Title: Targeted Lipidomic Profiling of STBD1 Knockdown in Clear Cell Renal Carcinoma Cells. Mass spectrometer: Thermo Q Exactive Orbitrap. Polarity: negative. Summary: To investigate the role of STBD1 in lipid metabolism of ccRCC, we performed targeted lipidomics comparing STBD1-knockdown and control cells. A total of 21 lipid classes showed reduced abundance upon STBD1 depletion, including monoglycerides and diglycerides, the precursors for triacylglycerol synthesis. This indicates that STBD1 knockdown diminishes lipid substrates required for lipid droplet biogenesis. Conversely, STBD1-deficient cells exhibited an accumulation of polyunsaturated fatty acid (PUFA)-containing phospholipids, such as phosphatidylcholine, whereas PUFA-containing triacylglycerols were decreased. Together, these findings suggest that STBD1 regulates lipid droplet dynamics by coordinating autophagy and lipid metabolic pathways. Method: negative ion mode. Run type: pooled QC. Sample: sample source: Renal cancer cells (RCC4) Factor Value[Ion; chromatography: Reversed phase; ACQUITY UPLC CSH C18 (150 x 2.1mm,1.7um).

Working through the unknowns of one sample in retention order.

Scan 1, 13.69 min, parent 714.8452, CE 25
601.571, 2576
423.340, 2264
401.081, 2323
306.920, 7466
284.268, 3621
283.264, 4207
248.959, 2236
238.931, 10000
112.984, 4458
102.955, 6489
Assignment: Reads as salt cluster ion (C10H10O20ClNa10-). A better scan would help confirm this. (p = 0.76) The spectrum may be mixed.

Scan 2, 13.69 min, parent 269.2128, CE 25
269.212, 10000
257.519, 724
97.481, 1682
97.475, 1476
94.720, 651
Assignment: Ion formula probably C16H29O3-. A better scan would help confirm this. The spectrum may be mixed.

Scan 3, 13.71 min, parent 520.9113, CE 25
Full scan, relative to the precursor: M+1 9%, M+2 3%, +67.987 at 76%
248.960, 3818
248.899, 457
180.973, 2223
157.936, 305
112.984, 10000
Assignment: Likely inorganic or metal-containing ion. (p = 0.80)

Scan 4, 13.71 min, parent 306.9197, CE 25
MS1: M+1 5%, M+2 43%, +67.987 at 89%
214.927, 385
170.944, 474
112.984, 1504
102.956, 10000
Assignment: Likely inorganic or metal-containing ion. (p = 0.80)

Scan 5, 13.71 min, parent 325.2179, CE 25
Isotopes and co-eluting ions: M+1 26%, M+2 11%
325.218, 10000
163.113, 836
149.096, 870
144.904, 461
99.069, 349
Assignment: Ion formula probably C22H29O2-. (p = 0.84).
Peaks: 149.096 C10H13O- loss of C12H16O | 163.113 C11H15O- loss of C11H14O | 325.218 C22H29O2- precursor

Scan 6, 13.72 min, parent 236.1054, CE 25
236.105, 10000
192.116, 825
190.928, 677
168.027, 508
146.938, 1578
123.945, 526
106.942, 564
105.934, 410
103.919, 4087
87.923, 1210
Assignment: Likely inorganic or metal-containing ion. (p = 0.80) The spectrum may be mixed.

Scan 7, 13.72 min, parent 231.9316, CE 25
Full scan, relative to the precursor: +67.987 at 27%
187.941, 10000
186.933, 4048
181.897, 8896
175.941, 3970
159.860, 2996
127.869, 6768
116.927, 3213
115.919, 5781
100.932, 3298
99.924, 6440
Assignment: Likely inorganic or metal-containing ion. (p = 0.80)

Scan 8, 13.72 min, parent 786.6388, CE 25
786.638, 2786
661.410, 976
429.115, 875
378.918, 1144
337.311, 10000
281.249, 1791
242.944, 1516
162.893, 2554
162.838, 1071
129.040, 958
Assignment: Tentatively the lipid PE O-40:1 (C45H90NO7P, [M-H]-). (p = 0.58) The spectrum may be mixed.
Peaks: 281.249 C18H33O2- | 337.311 C22H41O2- | 786.638 C45H89NO7P- precursor

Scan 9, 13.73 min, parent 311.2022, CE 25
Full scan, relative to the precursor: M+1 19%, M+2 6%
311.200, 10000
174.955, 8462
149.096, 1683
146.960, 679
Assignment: Ion formula probably C21H27O2-.

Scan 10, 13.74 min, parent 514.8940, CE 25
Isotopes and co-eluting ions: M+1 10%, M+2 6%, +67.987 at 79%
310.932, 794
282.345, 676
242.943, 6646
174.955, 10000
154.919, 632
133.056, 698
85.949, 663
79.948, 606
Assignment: Likely inorganic or metal-containing ion. (p = 0.80)

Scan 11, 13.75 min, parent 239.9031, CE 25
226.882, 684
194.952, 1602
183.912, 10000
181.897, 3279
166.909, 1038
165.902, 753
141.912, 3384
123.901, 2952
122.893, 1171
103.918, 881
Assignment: Likely inorganic or metal-containing ion. (p = 0.80) The spectrum may be mixed.

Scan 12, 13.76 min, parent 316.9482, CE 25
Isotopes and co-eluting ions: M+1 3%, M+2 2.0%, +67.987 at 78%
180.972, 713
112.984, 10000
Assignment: Likely inorganic or metal-containing ion. (p = 0.80)

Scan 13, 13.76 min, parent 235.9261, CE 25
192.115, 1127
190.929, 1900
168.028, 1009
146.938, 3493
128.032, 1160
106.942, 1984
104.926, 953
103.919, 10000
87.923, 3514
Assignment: Likely inorganic or metal-containing ion. (p = 0.80)

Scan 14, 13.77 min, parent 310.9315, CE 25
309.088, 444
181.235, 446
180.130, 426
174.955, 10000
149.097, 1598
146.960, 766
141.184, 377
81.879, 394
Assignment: Likely inorganic or metal-containing ion. A better scan would help confirm this. (p = 0.78) The spectrum may be mixed.

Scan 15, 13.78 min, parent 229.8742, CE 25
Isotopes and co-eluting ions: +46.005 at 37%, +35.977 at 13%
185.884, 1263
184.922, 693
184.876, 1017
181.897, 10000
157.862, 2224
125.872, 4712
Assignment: Likely inorganic or metal-containing ion. (p = 0.80)
